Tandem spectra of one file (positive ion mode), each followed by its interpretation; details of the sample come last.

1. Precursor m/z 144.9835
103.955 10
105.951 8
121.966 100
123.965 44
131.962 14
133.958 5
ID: Likely inorganic or metal-containing ion. A better scan would help confirm this. Estimated probability 0.64. Retention 8.9 min.

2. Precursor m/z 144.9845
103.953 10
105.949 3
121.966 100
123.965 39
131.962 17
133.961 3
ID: Likely inorganic or metal-containing ion. A better scan would help confirm this. Estimated probability 0.51. Retention 9.5 min.

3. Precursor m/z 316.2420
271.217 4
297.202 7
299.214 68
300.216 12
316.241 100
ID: Likely formula C19H29N3O ([M+H]+, ion C19H30N3O+). A better scan would help confirm this. Estimated probability 0.91. Retention 3.8 min.
Structure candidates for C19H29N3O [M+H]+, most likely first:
- 19% NC(=O)CCCCCCCCCCCc1nc2ccccc2[nH]1 (in silico)
- 81% not listed
Peak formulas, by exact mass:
- 271.217 = C18H27N2+ (loss of CH3NO)
- 299.214 = C19H27N2O+ (loss of NH3)
- 316.241 = precursor

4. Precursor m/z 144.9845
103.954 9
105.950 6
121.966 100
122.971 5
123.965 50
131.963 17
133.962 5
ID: Likely inorganic or metal-containing ion. A better scan would help confirm this. Estimated probability 0.72. Retention 8.8 min.

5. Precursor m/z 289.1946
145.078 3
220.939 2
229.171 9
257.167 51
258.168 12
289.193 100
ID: Mass differences fit CH4O to 257.167, C2H4O2 to 229.171. Retention 3.9 min.

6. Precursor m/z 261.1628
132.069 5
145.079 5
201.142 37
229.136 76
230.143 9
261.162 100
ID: Candidate ion formulas, none certain: C12H25N2O2S+ 0.14. Mass differences fit CH4O to 229.136, C2H4O2 to 201.142. Retention 3.2 min.

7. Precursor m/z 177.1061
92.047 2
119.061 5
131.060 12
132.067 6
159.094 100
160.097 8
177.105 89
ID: Candidate ion formulas, none certain: C8H18O2P+ 0.48; C7H17N2OS+ 0.09. Mass differences fit H2O to 159.094. Retention 1.0 min.

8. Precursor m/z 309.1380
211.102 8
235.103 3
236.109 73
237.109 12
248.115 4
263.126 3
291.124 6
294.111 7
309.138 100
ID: Probably not a sample metabolite as such: nickel adduct ion, NiC16H27O2+. Estimated probability 0.63. Retention 2.9 min.

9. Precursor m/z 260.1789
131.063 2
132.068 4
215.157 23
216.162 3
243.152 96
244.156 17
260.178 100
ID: Candidate ion formulas, none certain: C12H26N3OS+ 0.14; C14H27ClNO+ 0.10. Mass differences fit NH3 to 243.152, CH3NO to 215.157. Retention 2.6 min.

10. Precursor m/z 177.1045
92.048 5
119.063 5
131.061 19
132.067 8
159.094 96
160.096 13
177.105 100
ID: Candidate ion formulas, none certain: C8H18O2P+ 0.61. If right, neutral C8H17O2P, [M+H]+. Mass differences fit H2O to 159.094, C2H6O to 131.061. Retention 1.1 min.

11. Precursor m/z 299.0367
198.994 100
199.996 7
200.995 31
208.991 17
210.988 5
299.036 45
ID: No annotation. Retention 0.6 min.

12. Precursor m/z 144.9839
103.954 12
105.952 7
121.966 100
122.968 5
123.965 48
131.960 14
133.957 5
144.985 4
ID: Likely inorganic or metal-containing ion. A better scan would help confirm this. Estimated probability 0.71. Retention 9.4 min.

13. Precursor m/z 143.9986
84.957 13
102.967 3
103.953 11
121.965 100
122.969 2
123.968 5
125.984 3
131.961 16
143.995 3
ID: Likely inorganic or metal-containing ion. Estimated probability 0.80. Retention 10.1 min.
